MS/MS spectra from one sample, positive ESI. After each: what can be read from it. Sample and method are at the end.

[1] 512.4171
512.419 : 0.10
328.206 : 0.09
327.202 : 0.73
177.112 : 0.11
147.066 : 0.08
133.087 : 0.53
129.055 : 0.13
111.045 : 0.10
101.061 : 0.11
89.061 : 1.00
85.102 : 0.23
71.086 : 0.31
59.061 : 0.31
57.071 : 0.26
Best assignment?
Ion C26H58NO8+, likely [M+NH4]+ of C26H54O8; structure open. Likely class: Organooxygen compounds. Observed at 225 s.
Structure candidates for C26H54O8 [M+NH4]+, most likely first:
  Dodecylheptaglycol, CCCCCCCCCCCCOCCOCCOCCOCCOCCOCCOCCO: 0.44
  CCCCCCCCCCC(C)OCCOCCOCCOCCOCCOCCOCCO (in silico): 0.03
  not listed: 0.53
Annotated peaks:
  512.419 C26H58NO8+ (precursor)
  327.202 C14H31O8+
  177.112 C8H17O4+
  147.066 C6H11O4+
  133.087 C6H13O3+
  129.055 C6H9O3+
  111.045 C6H7O2+
  101.061 C5H9O2+
  89.061 C4H9O2+
  85.102 C6H13+
  71.086 C5H11+
  57.071 C4H9+

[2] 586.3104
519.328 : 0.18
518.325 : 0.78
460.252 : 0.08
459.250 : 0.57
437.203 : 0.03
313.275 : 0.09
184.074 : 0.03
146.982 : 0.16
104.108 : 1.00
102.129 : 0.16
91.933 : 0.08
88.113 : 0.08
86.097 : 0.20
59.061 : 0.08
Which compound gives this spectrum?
Small ions: 104.108 C5H14NO+, 102.129 C6H16N+, 88.113 C5H14N+, 86.097 C5H12N+, 59.061 C2H7N2+. Possible markers: 104.108 (choline). Formula: undetermined. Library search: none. Observed at 230 s.

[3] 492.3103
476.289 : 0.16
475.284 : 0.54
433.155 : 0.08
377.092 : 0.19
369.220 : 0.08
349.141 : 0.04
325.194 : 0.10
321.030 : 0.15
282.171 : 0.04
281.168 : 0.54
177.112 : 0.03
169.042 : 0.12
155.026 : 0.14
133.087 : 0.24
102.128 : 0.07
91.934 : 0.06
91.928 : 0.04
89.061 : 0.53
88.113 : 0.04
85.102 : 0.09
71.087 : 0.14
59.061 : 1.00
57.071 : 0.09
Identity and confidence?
Ion formula probably C25H47ClNO6+. Much of the strong signal is not assigned to this ion. Observed at 229 s.

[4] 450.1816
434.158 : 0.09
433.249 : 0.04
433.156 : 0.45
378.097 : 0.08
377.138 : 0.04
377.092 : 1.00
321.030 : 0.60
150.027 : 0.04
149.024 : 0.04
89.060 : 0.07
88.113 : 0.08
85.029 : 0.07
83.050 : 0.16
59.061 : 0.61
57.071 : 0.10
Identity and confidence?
Losses from the precursor: NH3 to 433.156. Candidate ion formulas, none certain: C28H24N3O3+ (76% of fragment height); C20H28N5O5S+ (82% of fragment height). Top candidate: [M+H]+ of C28H23N3O3. If C28H24N3O3+: fragments: 433.156 C28H21N2O3+, 377.092 C24H13N2O3+, 85.029 C4H5O2+, 83.050 C5H7O+, 59.061 C2H7N2+, 57.071 C4H9+. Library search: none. Observed at 223 s.

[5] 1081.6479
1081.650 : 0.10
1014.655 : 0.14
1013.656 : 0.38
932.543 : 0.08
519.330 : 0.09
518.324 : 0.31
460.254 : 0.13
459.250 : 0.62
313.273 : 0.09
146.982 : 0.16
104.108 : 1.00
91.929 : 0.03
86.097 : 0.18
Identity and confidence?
Small ions: 104.108 C5H14NO+, 86.097 C5H12N+. Possible markers: 104.108 (choline), 86.097 (leucine or isoleucine immonium). Formula: undetermined. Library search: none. Observed at 231 s.

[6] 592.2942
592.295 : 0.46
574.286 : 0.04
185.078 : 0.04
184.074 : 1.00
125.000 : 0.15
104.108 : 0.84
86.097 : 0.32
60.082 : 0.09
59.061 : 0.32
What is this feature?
Small ions: 104.108 C5H14NO+, 86.097 C5H12N+, 60.082 C3H10N+, 59.061 C2H7N2+. Possible markers: 104.108 (choline). Formula: undetermined. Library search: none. Observed at 227 s.

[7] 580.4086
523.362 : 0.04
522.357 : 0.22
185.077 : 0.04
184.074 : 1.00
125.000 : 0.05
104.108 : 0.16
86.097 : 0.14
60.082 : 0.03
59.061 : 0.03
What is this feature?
Ion formula probably C28H59N3O7P+. Observed at 228 s.
Annotated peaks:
  522.357 C26H53NO7P+
  125.000 C2H6O4P+
  104.108 C5H14NO+
  86.097 C5H12N+

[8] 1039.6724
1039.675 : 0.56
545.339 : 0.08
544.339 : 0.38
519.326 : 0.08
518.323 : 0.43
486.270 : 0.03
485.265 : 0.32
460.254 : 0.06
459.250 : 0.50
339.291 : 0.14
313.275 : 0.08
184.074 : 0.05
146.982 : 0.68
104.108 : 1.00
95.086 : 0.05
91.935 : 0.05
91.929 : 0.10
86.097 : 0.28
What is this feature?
Likely the lipid LPC 18:2 (C26H50NO7P, [2M+H]+). Another ion of the same compound would help confirm this. Observed at 229 s.
Annotated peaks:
  1039.675 C52H101N2O14P2+ (precursor)
  339.291 C21H39O3+
  313.275 C19H37O3+
  184.074 C5H15NO4P+
  104.108 C5H14NO+
  95.086 C7H11+
  86.097 C5H12N+

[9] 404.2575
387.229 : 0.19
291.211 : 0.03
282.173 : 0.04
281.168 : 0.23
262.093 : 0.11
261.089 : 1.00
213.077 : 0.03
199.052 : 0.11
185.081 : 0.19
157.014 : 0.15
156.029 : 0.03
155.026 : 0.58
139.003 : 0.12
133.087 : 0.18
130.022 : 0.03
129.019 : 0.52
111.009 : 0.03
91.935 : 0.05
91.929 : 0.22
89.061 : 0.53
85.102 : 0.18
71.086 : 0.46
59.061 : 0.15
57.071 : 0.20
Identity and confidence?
Ion C21H39ClNO4+, likely [M+NH4]+ of C21H35ClO4; structure open. This scan alone may not settle the call. Observed at 231 s.
Structure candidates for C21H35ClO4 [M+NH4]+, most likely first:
  2-[2-[2-(2-chloro-4-nonylphenoxy)ethoxy]ethoxy]ethanol, CCCCCCCCCc1ccc(OCCOCCOCCO)c(Cl)c1: 0.07
  CCCCCCC(C)(C)c1ccc(OCCOCCOCCO)c(Cl)c1 (in silico): 0.07
  not listed: 0.86
Annotated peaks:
  261.089 C12H18ClO4+
  199.052 C10H12ClO2+
  185.081 C9H13O4+
  155.026 C8H8ClO+
  129.019 C5H5O4+
  85.102 C6H13+
  71.086 C5H11+
  57.071 C4H9+

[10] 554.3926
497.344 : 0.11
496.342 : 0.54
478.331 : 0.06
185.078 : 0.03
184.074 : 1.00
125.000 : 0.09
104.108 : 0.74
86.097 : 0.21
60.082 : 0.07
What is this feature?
Ion C26H57N3O7P+, likely [M+NH4]+ of C26H53N2O7P; structure open. Observed at 228 s.
Annotated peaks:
  496.342 C24H51NO7P+
  478.331 C24H49NO6P+
  125.000 C2H6O4P+
  104.108 C5H14NO+
  86.097 C5H12N+
  60.082 C3H10N+

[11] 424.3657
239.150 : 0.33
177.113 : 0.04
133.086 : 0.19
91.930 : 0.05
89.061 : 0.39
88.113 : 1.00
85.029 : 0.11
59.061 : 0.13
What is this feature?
Ion formula probably C22H50NO6+. Likely class: Organooxygen compounds. Observed at 231 s.
Annotated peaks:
  239.150 C10H23O6+
  85.029 C4H5O2+

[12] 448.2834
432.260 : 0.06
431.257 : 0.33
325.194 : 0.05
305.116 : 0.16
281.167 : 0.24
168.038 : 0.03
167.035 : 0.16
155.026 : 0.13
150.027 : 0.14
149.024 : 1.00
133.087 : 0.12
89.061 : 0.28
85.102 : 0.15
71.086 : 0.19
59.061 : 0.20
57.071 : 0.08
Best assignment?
Losses from the precursor: NH3 to 431.257. Small ions: 89.061 C4H9O2+, 85.102 C6H13+, 71.086 C5H11+, 59.061 C2H7N2+, 57.071 C4H9+. Possible markers: 89.061 (polyethylene glycol unit). Formula: undetermined. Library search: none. Observed at 227 s.

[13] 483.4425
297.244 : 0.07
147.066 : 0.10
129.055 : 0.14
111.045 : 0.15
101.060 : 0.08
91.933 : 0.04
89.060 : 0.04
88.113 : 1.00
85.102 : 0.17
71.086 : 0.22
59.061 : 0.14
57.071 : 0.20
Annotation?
Composition C30H59O4+; not identified further. This scan alone may not settle the call. Much of the strong signal is not assigned to this ion. Observed at 222 s.

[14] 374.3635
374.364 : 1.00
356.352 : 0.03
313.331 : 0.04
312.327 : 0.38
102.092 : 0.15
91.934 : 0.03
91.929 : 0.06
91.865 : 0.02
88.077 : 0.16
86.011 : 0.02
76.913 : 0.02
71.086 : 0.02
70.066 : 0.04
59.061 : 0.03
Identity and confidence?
[M+H]+ of C22H47NO3; a weak lead is 2-[hexadecyl-[2-(2-hydroxyethoxy)ethyl]amino]ethanol, CCCCCCCCCCCCCCCCN(CCO)CCOCCO or something close to it. Observed at 227 s.
Structure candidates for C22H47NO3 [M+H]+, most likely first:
  2-[hexadecyl-[2-(2-hydroxyethoxy)ethyl]amino]ethanol, CCCCCCCCCCCCCCCCN(CCO)CCOCCO: 0.60
  not listed: 0.40
Annotated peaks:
  374.364 C22H48NO3+ (precursor)
  312.327 C20H42NO+
  102.092 C5H12NO+
  88.077 C4H10NO+
  71.086 C5H11+
  70.066 C4H8N+

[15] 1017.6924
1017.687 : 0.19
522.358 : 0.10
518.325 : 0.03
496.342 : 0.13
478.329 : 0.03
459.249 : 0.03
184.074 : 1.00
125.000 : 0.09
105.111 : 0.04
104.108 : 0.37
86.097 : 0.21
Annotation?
Small ions: 104.108 C5H14NO+, 86.097 C5H12N+. Possible markers: 104.108 (choline). Formula: undetermined. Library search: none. Observed at 229 s.

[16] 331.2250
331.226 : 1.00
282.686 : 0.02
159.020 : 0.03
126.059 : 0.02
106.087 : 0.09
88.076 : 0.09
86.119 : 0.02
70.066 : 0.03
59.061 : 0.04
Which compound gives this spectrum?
Small ions: 106.087 C4H12NO2+, 88.076 C4H10NO+, 70.066 C4H8N+, 59.061 C2H7N2+. Possible markers: 70.066 (proline immonium). Formula: undetermined. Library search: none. Observed at 224 s.

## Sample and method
Organism or sample type: Homo sapiens
MS platform: Q-Exactive
Preparation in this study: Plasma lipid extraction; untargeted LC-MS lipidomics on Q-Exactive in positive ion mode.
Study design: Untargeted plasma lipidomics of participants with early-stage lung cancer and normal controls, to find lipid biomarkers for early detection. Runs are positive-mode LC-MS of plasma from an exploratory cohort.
Clinical group: early-stage lung cancer
Material: plasma
Method: positive mode LC-MS, Q-Exactive
Project: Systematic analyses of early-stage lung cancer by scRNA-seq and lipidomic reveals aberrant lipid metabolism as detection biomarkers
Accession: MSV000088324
